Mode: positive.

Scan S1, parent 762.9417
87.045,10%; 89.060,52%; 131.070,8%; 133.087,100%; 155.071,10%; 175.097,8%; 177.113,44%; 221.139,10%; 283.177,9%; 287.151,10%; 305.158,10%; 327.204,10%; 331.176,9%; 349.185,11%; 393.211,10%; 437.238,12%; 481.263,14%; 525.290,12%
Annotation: By mass alone: 89.060 C4H9O2+, 87.045 C4H7O2+. Elutes at 4.1 min.

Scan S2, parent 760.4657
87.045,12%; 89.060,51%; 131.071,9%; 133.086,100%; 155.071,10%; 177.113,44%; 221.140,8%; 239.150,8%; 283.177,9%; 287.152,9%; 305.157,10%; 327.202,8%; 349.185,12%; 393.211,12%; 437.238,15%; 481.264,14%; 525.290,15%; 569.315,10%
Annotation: By mass alone: 89.060 C4H9O2+, 87.045 C4H7O2+. Elutes at 4.2 min.

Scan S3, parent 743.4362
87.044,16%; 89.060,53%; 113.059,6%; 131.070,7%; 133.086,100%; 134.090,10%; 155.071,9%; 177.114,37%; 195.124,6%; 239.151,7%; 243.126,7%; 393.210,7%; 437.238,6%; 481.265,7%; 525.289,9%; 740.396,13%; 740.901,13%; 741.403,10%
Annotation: By mass alone: 89.060 C4H9O2+, 87.044 C4H7O2+. Tentative formulas, best first: C42H63O11+, score 0.14. Elutes at 4.2 min.

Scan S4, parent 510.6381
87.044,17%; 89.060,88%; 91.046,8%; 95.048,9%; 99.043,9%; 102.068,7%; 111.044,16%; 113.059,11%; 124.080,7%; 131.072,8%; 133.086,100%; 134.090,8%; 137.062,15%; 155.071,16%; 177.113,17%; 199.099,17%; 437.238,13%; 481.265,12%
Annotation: By mass alone: 89.060 C4H9O2+, 87.044 C4H7O2+. Elutes at 4.2 min.

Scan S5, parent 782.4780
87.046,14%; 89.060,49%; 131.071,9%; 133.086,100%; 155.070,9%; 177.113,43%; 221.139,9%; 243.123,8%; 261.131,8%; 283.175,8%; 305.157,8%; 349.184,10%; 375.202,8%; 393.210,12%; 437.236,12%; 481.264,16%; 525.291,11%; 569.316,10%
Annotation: Ion formula probably C34H72NO18+. Confidence 0.54. Elutes at 4.2 min.
Peak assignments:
87.046: C4H7O2+
89.060: C4H9O2+
131.071: C6H11O3+
133.086: C6H13O3+
155.070: C8H11O3+
177.113: C8H17O4+
221.139: C10H21O5+
243.123: C12H19O5+
261.131: C19H17O+
283.175: C12H27O7+
305.157: C21H21O2+
375.202: C18H31O8+
393.210: C25H29O4+
Ranked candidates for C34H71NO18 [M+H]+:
NOCCOCCOCCOCCOCCOCCOCCOCCOCCOCCOCCOCCOCCOCCOCCOCCOCCO, p=0.30
something else, p=0.70

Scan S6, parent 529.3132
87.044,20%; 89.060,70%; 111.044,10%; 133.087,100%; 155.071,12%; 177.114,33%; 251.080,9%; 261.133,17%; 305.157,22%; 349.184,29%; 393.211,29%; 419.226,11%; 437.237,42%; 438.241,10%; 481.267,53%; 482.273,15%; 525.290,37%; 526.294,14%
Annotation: By mass alone: 89.060 C4H9O2+, 87.044 C4H7O2+. Elutes at 4.2 min.

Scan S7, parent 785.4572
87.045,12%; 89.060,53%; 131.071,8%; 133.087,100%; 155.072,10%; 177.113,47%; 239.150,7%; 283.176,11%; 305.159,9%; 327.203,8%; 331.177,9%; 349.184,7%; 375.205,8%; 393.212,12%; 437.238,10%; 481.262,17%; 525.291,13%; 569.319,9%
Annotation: By mass alone: 89.060 C4H9O2+, 87.045 C4H7O2+. Elutes at 4.2 min.

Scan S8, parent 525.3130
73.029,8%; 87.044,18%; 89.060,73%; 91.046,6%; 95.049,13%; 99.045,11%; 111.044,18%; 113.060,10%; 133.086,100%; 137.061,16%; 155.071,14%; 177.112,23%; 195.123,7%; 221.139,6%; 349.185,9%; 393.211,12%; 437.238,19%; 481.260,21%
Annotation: By mass alone: 89.060 C4H9O2+, 87.044 C4H7O2+, 73.029 C3H5O2+. Elutes at 4.2 min.

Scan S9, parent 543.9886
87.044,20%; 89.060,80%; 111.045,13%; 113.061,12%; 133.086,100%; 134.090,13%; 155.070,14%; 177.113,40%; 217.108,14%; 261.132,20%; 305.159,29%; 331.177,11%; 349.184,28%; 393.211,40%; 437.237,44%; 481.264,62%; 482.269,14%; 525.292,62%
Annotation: By mass alone: 89.060 C4H9O2+, 87.044 C4H7O2+. Elutes at 4.2 min.

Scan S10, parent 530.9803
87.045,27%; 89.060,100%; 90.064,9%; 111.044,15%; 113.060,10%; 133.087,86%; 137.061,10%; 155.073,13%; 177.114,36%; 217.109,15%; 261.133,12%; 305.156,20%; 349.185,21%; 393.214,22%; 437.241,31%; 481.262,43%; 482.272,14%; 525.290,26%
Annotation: By mass alone: 89.060 C4H9O2+, 87.045 C4H7O2+. Elutes at 4.2 min.

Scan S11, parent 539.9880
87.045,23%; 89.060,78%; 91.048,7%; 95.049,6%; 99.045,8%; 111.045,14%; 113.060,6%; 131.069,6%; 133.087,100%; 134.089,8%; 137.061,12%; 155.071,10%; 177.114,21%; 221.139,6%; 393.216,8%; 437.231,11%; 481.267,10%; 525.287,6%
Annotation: By mass alone: 89.060 C4H9O2+, 87.045 C4H7O2+. Elutes at 4.2 min.

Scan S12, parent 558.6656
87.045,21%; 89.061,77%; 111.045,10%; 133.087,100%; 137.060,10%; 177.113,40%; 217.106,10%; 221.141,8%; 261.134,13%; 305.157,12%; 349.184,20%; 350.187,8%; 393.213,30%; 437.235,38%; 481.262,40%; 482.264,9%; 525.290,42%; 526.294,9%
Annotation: By mass alone: 89.061 C4H9O2+, 87.045 C4H7O2+. Elutes at 4.2 min.

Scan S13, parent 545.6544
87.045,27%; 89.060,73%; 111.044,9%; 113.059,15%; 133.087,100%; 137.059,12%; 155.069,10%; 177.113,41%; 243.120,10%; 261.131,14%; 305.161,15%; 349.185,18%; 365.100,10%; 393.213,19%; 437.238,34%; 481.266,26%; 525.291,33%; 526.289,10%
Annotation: By mass alone: 89.060 C4H9O2+, 87.045 C4H7O2+. Elutes at 4.2 min.

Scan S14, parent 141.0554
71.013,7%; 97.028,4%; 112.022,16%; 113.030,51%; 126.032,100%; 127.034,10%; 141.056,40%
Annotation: [M+H]+ of C7H8O3; a weak lead is Ethyl maltol, CCc1occc(=O)c1O or something close to it. Class: Pyrans. Confidence 0.62. Elutes at 4.3 min.
Peak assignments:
71.013: C3H3O2+ loss of C4H6O
97.028: C5H5O2+ loss of C2H4O
141.056: C7H9O3+ (precursor)
Ranked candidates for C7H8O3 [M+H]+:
Ethyl maltol, CCc1occc(=O)c1O, p=0.34
3-Methoxy-2-methyl-4H-pyran-4-one, COc1c(C)occc1=O, p=0.08
something else, p=0.58

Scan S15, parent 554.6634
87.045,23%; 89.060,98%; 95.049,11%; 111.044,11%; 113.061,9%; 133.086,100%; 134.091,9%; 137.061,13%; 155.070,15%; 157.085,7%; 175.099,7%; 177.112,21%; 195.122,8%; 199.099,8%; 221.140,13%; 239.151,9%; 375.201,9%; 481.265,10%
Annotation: By mass alone: 89.060 C4H9O2+, 87.045 C4H7O2+. Elutes at 4.3 min.

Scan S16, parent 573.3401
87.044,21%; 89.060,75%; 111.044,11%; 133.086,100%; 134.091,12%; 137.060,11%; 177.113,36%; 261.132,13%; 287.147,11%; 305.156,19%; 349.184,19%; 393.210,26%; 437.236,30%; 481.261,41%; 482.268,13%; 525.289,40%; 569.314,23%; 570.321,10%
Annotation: By mass alone: 89.060 C4H9O2+, 87.044 C4H7O2+. Elutes at 4.3 min.

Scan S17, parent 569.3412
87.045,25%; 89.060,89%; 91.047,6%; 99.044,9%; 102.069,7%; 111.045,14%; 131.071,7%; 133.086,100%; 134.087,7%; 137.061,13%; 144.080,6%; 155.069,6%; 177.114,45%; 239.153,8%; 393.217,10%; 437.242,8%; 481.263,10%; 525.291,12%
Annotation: By mass alone: 89.060 C4H9O2+, 87.045 C4H7O2+. Elutes at 4.3 min.

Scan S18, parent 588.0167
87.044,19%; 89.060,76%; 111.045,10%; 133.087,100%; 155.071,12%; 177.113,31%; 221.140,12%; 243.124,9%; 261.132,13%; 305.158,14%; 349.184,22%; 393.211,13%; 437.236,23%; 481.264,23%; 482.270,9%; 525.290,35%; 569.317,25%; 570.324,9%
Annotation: By mass alone: 89.060 C4H9O2+, 87.044 C4H7O2+. Elutes at 4.3 min.

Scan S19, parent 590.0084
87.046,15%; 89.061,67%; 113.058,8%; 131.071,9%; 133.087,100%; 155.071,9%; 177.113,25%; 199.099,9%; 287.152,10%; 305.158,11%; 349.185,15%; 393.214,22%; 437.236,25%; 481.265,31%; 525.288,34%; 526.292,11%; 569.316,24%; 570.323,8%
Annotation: By mass alone: 89.061 C4H9O2+, 87.046 C4H7O2+. Elutes at 4.3 min.

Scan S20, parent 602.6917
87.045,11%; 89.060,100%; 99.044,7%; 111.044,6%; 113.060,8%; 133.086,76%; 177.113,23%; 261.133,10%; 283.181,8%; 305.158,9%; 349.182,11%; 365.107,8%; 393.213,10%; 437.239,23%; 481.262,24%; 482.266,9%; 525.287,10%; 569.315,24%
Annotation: By mass alone: 89.060 C4H9O2+, 87.045 C4H7O2+. Elutes at 4.3 min.

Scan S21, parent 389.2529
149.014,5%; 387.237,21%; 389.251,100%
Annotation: Ion formula probably C20H37O7+. This ion alone may not settle the call. Elutes at 4.3 min.

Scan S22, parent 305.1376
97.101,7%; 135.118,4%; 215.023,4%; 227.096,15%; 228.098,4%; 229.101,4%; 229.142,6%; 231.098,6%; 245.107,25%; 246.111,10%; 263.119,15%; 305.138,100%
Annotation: By mass alone: 135.118 C10H15+, 97.101 C7H13+. Elutes at 4.5 min.

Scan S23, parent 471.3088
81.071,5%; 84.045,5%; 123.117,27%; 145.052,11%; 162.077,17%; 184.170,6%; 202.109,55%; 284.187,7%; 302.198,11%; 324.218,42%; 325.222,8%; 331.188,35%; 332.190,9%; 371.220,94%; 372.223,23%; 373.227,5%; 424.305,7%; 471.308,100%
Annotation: Ion formula probably C24H43N2O7+. Confidence 0.78. Elutes at 4.6 min.
Peak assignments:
81.071: C6H9+
84.045: C4H6NO+
123.117: C9H15+
145.052: C6H9O4+
162.077: C6H12NO4+
184.170: C11H22NO+
202.109: C9H16NO4+
284.187: C15H26NO4+
302.198: C15H28NO5+
324.218: C18H30NO4+
331.188: C15H27N2O6+
471.308: C24H43N2O7+ (precursor)

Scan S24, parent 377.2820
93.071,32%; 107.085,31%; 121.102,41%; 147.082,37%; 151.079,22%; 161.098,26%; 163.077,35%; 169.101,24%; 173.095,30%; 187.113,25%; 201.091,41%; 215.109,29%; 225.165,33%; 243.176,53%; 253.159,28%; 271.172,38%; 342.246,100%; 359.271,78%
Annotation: C22H37N2O3+; most likely C22H36N2O3 as [M+H]+. No structure assigned. Confidence 0.71. Elutes at 4.7 min.
Peak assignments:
93.071: C7H9+
107.085: C8H11+
121.102: C9H13+
147.082: C10H11O+
161.098: C11H13O+
163.077: C10H11O2+
169.101: C13H13+
173.095: C12H13O+
187.113: C13H15O+
201.091: C13H13O2+
243.176: C17H23O+
342.246: C22H32NO2+ loss of H2O + NH3
359.271: C22H35N2O2+ loss of H2O

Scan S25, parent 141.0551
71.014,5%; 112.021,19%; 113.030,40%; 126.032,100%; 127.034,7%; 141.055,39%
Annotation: [M+H]+ of C7H8O3; a weak lead is Ethyl maltol, CCc1occc(=O)c1O or something close to it. Class: Pyrans. Confidence 0.62. Elutes at 4.7 min.
Peak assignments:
71.014: C3H3O2+ loss of C4H6O
141.055: C7H9O3+ (precursor)
Ranked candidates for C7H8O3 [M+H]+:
Ethyl maltol, CCc1occc(=O)c1O, p=0.34
3-Methoxy-2-methyl-4H-pyran-4-one, COc1c(C)occc1=O, p=0.08
something else, p=0.58

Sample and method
Source given for the study: food metagenome
MS platform: maXis
Preparation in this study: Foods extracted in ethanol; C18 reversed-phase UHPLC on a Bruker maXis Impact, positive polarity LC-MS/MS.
Dose: 1x dilution
Extract: ethanol
Material: food
Method: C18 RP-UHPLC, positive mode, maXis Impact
Data set: FOOD Project - Plate 1
Keywords: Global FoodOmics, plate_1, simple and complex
